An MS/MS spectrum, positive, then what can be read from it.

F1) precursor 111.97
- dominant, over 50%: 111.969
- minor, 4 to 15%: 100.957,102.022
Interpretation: Reads as inorganic or metal-containing ion. This scan alone may not settle the call. Estimated probability 0.75. Eluted at 11.7 min.

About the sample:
Acquired on: qExactive
Study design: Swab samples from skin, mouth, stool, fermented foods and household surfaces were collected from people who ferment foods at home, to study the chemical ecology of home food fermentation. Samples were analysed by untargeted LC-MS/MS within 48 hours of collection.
Run type: blank
Method: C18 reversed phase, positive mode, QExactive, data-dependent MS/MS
Title: Fermentation Festival Samples GNPS
